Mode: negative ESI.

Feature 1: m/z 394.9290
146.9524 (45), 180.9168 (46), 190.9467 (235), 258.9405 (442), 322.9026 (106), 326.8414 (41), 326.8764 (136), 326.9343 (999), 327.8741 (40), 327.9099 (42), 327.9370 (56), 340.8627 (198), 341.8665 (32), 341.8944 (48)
Reads as inorganic or metal-containing ion. (p = 0.80). Collision energy 35.

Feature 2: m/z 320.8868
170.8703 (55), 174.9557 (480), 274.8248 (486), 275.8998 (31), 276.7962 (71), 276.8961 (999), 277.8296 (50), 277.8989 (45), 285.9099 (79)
Reads as inorganic or metal-containing ion. (p = 0.80). Collision energy 35.

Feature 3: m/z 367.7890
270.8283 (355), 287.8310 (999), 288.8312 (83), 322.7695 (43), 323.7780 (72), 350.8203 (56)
Reads as inorganic or metal-containing ion. (p = 0.80). Collision energy 35.

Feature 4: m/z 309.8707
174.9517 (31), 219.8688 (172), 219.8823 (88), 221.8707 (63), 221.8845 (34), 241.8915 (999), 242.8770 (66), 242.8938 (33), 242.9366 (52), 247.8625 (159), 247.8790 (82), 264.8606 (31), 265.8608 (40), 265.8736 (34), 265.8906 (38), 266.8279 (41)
Reads as inorganic or metal-containing ion. (p = 0.65). Collision energy 35.

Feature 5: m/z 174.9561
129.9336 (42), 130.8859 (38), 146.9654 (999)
Ion formula probably CH5O6P2-. Some main peaks are unassigned, so the spectrum may be mixed. Collision energy 35.

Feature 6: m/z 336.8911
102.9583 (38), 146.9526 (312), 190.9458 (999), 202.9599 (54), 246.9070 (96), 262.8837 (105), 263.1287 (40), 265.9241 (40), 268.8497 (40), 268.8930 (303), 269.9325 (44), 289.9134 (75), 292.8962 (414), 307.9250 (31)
Reads as inorganic or metal-containing ion. (p = 0.80). Collision energy 35.

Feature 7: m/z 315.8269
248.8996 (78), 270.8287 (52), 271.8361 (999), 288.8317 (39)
Reads as inorganic or metal-containing ion. (p = 0.80). Collision energy 35.

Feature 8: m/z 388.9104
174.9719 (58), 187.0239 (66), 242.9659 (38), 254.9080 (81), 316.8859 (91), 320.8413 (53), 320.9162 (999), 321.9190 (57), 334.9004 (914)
Reads as inorganic or metal-containing ion. (p = 0.80). Collision energy 35.

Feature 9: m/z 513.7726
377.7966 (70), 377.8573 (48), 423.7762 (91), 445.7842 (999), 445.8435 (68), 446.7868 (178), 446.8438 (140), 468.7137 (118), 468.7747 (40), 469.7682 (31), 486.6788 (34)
Reads as inorganic or metal-containing ion. (p = 0.65). Collision energy 35.

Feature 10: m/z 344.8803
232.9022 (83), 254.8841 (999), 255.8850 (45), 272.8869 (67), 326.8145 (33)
Reads as inorganic or metal-containing ion. (p = 0.80). Collision energy 35.

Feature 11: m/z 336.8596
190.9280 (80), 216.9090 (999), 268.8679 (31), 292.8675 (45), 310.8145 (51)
Reads as inorganic or metal-containing ion. (p = 0.80). Collision energy 35.

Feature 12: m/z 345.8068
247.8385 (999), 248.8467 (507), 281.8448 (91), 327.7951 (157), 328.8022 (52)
Reads as inorganic or metal-containing ion. (p = 0.80). Collision energy 35.

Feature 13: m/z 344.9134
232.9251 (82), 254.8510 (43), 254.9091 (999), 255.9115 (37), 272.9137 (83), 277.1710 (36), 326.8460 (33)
Reads as inorganic or metal-containing ion. (p = 0.80). Collision energy 35.

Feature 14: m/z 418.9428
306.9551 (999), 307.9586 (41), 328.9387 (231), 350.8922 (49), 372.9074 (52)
Reads as inorganic or metal-containing ion. (p = 0.80). Collision energy 35.

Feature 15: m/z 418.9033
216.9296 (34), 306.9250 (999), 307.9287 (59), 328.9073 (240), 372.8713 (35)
Reads as inorganic or metal-containing ion. (p = 0.80). Collision energy 35.

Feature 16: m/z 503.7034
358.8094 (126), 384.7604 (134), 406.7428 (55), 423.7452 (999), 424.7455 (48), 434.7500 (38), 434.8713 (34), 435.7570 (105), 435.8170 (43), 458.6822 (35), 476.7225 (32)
Reads as inorganic or metal-containing ion. (p = 0.80). Collision energy 35.

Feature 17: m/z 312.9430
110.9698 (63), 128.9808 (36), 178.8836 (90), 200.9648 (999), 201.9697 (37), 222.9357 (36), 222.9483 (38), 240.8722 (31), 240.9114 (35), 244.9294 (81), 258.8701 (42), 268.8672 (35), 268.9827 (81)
Reads as inorganic or metal-containing ion. (p = 0.80). Collision energy 35.

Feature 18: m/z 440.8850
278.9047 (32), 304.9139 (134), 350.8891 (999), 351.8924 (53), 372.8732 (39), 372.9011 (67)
Reads as inorganic or metal-containing ion. (p = 0.80). Collision energy 35.

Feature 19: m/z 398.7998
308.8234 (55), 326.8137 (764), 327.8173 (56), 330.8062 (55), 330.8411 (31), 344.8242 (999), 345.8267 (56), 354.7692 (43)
Reads as inorganic or metal-containing ion. (p = 0.80). Collision energy 35.
